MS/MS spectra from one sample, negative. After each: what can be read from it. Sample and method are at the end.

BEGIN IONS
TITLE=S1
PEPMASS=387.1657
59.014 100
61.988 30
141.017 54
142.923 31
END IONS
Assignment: Best ion formula, uncertain: C18H27O9-. The spectrum may be mixed. tR 1691 s. Energy setting: 30.

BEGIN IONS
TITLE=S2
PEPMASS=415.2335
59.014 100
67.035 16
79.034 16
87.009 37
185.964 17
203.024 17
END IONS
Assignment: Composition C21H35O8-; not identified further. This scan alone may not settle the call. The spectrum may be mixed. tR 1691 s. Energy setting: 30.
Annotated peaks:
m/z 87.009 C3H3O3-
m/z 59.014 C2H3O2-

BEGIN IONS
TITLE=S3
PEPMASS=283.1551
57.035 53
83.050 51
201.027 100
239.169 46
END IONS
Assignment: Best ion formula, uncertain: C15H23O5-. The spectrum may be mixed. tR 1691 s. Energy setting: 30.

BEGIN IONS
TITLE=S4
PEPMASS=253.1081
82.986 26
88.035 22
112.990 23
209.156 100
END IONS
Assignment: Best ion formula, uncertain: C13H17O5-. This ion alone may not settle the call. The spectrum may be mixed. tR 1691 s. Energy setting: 30.

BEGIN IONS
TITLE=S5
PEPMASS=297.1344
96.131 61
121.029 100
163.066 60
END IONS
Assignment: Best ion formula, uncertain: C15H21O6-. This scan alone may not settle the call. The spectrum may be mixed. tR 1691 s. Energy setting: 30.

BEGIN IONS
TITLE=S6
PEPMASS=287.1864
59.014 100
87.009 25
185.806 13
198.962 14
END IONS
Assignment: Ion C15H27O5-, likely [M-H]- of C15H28O5; structure open. The spectrum may be mixed. tR 1691 s. Energy setting: 30.
Annotated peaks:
m/z 87.009 C3H3O3-
m/z 59.014 C2H3O2-

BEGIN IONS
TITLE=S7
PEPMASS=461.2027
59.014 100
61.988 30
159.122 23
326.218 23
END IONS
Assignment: Best ion formula, uncertain: C21H33O11-. This scan alone may not settle the call. The spectrum may be mixed. tR 1691 s. Energy setting: 30.
Annotated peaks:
m/z 59.014 C2H3O2-

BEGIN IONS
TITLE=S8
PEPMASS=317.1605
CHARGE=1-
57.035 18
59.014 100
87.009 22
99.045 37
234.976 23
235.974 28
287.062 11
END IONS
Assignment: Best ion formula, uncertain: C15H25O7-. tR 1692 s. Energy setting: 30.
Annotated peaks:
m/z 99.045 C5H7O2-
m/z 87.009 C3H3O3-
m/z 59.014 C2H3O2-
m/z 57.035 C3H5O-

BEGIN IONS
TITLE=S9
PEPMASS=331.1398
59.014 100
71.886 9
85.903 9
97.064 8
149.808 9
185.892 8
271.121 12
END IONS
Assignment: Composition C15H23O8-; not identified further. This scan alone may not settle the call. tR 1692 s. Energy setting: 30.
Annotated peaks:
m/z 59.014 C2H3O2-

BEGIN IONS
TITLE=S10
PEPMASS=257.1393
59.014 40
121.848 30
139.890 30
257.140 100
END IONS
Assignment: Best ion formula, uncertain: C13H21O5-. The spectrum may be mixed. tR 1692 s. Energy setting: 30.

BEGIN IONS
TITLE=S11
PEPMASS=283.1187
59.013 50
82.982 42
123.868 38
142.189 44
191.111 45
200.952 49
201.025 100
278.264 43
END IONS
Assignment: Best ion formula, uncertain: C14H19O6-. This scan alone may not settle the call. The spectrum may be mixed. tR 1692 s. Energy setting: 30.

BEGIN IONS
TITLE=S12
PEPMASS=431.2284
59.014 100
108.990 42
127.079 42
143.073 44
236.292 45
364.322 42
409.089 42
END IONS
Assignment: Best ion formula, uncertain: C21H35O9-. This scan alone may not settle the call. Some main peaks are unassigned, so the spectrum may be mixed. The spectrum may be mixed. tR 1692 s. Energy setting: 30.

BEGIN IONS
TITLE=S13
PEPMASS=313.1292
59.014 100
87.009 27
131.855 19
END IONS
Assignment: Best ion formula, uncertain: C15H21O7-. The spectrum may be mixed. tR 1692 s. Energy setting: 30.
Annotated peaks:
m/z 87.009 C3H3O3-
m/z 59.014 C2H3O2-

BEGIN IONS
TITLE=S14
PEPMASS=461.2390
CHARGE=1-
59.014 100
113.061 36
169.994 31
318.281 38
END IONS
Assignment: Best ion formula, uncertain: C22H37O10-. tR 1692 s. Energy setting: 30.
Annotated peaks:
m/z 113.061 C6H9O2-
m/z 59.014 C2H3O2-

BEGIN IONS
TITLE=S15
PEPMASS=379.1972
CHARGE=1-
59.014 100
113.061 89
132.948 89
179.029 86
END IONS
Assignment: Best ion formula, uncertain: C17H31O9-. This scan alone may not settle the call. tR 1692 s. Energy setting: 30.
Annotated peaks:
m/z 113.061 C6H9O2-
m/z 59.014 C2H3O2-

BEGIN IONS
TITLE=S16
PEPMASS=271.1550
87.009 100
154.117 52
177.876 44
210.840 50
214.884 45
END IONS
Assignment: Best ion formula, uncertain: C14H23O5-. This scan alone may not settle the call. The spectrum may be mixed. tR 1692 s. Energy setting: 30.

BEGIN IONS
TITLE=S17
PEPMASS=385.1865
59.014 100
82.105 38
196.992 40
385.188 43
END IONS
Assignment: Best ion formula, uncertain: C19H29O8-. This scan alone may not settle the call. The spectrum may be mixed. tR 1692 s. Energy setting: 30.
Annotated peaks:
m/z 385.188 C19H29O8- (precursor)
m/z 59.014 C2H3O2-

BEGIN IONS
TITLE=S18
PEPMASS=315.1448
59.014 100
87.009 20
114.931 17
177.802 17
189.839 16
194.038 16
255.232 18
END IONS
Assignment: Best ion formula, uncertain: C15H23O7-. This scan alone may not settle the call. tR 1693 s. Energy setting: 30.
Annotated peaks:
m/z 87.009 C3H3O3-
m/z 59.014 C2H3O2-

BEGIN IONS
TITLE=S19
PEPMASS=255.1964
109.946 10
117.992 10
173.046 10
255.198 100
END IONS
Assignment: Composition C15H27O3-; not identified further. This scan alone may not settle the call. The spectrum may be mixed. tR 1693 s. Energy setting: 30.

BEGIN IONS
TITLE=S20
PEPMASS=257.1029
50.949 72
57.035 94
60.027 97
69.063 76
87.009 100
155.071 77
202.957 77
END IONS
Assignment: Best ion formula, uncertain: C12H17O6-. The spectrum may be mixed. tR 1693 s. Energy setting: 30.

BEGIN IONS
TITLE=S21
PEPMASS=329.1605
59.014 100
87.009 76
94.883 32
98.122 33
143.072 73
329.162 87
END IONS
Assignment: Best ion formula, uncertain: C16H25O7-. tR 1693 s. Energy setting: 30.
Annotated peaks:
m/z 329.162 C16H25O7- (precursor)
m/z 143.072 C7H11O3-
m/z 87.009 C3H3O3-
m/z 59.014 C2H3O2-

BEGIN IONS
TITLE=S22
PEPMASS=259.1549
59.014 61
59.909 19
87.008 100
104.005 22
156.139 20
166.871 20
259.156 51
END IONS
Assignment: Best ion formula, uncertain: C13H23O5-. The spectrum may be mixed. tR 1693 s. Energy setting: 30.
Annotated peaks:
m/z 259.156 C13H23O5- (precursor)
m/z 87.008 C3H3O3-
m/z 59.014 C2H3O2-

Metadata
Organism or sample type: Caenorhabditis elegans
MS platform: Thermo Orbitrap ID-X Tribrid
Sample metadata: method: negative mode lipidomics, C18; genotype: wild type; time: day 1 adult; medium: NGM plates with OP50, 51 mM NaCl; material: whole worms (day 1 adults); chromatography: Reversed phase; Thermo Accucore Vanquish C18+ UHPLC (100 x 2.1mm, 1.5um)
Data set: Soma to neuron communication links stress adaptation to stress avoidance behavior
